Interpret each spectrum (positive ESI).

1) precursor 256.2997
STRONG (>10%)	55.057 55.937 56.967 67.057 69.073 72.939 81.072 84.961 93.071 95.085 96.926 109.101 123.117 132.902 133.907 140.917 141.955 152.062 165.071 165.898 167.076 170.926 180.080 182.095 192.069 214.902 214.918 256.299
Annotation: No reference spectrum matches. No confident formula. RT = 26.7 min

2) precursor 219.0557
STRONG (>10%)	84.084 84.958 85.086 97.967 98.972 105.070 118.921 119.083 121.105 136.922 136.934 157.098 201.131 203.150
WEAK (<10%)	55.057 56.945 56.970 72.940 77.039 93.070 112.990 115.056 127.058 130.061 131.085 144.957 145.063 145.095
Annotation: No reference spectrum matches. No confident formula. Small ions: 105.070 C8H9+, 93.070 C7H9+, 77.039 C6H5+. RT = 26.7 min

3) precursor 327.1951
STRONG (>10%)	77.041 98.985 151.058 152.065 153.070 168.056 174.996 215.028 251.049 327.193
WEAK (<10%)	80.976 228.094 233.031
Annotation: Best ion formula, uncertain: C19H28NaO3+. RT = 26.8 min

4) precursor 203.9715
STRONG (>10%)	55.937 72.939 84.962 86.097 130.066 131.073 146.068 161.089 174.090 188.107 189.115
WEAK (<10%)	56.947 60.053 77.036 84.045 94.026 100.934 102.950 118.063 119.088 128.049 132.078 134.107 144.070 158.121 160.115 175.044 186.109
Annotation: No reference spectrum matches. No confident formula. RT = 26.9 min

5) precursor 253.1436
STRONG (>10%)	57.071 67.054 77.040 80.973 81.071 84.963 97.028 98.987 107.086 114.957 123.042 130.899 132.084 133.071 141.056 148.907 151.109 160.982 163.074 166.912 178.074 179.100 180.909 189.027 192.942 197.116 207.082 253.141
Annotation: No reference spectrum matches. No confident formula. Neutral losses: C6H10O4 to 107.086. Small ions: 141.056 C7H9O3+, 107.086 C8H11+, 67.054 C5H7+. RT = 27.1 min

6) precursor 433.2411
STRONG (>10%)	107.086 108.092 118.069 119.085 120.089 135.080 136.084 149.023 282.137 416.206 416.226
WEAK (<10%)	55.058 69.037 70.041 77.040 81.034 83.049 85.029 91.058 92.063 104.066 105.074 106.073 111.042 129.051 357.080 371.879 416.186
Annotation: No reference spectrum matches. No confident formula. Small ions: 119.085 C9H11+, 107.086 C8H11+. RT = 27.1 min

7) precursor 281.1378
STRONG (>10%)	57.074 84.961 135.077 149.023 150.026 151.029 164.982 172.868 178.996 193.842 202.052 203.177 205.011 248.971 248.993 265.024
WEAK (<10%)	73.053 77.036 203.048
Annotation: Best ion formula, uncertain: C15H21O5+. The call may need more than this one scan. Much of the strong signal is not assigned to this ion. RT = 27.2 min

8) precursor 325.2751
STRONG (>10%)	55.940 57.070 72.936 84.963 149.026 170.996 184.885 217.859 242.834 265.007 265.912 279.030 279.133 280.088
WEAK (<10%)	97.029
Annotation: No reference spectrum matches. No confident formula. Small ions: 97.029 C5H5O2+, 57.070 C4H9+. RT = 27.2 min

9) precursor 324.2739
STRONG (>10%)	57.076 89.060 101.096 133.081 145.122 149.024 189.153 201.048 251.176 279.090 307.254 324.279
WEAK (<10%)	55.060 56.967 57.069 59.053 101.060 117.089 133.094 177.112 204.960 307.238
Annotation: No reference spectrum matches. No confident formula. Small ions: 101.060 C5H9O2+, 89.060 C4H9O2+. RT = 27.3 min

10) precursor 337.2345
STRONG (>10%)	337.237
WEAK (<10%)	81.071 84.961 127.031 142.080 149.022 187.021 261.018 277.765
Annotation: The ion is C18H34NaO4+. Another ion of the same compound would help confirm this. RT = 27.4 min

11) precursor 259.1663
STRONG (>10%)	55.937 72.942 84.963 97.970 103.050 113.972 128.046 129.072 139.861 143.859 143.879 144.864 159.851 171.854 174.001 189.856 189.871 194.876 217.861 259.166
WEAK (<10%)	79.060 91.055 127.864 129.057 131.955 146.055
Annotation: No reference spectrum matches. No confident formula. Small ions: 103.050 C3H7N2O2+, 91.055 C7H7+. RT = 27.4 min

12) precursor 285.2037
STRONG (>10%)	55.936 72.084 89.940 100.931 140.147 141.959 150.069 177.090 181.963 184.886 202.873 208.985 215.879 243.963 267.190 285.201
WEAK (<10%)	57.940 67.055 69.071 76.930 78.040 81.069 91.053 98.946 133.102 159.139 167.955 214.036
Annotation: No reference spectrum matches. No confident formula. Small ions: 67.055 C5H7+. RT = 27.5 min

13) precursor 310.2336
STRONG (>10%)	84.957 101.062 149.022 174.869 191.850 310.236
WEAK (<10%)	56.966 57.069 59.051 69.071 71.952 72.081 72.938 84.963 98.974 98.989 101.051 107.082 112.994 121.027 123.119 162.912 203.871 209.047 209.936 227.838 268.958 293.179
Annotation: Best ion formula, uncertain: C16H33NNaO3+. Another ion of the same compound would help confirm this. RT = 27.7 min

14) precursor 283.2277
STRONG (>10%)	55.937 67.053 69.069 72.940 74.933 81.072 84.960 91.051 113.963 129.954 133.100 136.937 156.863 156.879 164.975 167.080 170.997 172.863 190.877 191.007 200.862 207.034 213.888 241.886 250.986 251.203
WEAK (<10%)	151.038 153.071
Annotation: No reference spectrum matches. No confident formula. Neutral losses: CH4O to 251.203. Small ions: 69.069 C5H9+. RT = 28.0 min

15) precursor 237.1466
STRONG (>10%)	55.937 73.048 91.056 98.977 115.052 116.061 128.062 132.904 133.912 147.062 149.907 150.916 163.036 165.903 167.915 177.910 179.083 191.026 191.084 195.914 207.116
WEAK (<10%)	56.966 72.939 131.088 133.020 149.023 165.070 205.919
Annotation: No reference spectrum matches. No confident formula. RT = 28.3 min

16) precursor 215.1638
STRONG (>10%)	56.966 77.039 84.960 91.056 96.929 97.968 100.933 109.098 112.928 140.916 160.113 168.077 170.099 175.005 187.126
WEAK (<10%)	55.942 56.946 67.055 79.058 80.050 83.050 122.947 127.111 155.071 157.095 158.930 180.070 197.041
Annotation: Best ion formula, uncertain: C12H23O3+. The call may need more than this one scan. Much of the strong signal is not assigned to this ion. RT = 28.3 min

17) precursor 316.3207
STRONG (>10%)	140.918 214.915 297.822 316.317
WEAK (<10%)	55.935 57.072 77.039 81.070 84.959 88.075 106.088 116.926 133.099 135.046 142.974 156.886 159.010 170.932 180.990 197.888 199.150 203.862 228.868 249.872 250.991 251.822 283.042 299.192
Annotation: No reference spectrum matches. No confident formula. Small ions: 81.070 C6H9+, 77.039 C6H5+. RT = 28.3 min

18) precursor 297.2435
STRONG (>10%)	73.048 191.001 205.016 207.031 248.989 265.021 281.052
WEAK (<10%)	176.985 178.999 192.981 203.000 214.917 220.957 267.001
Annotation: Likely siloxane background ion. RT = 28.5 min

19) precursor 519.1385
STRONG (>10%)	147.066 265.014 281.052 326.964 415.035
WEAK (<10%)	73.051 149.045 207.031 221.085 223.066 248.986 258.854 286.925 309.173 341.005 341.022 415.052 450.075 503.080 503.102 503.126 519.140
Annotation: Likely siloxane background ion. RT = 28.5 min

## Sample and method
Source given for the study: vinegar
Instrument: Agilent 5977B,  TripleTOF5600
Material: commercial vinegar
Project: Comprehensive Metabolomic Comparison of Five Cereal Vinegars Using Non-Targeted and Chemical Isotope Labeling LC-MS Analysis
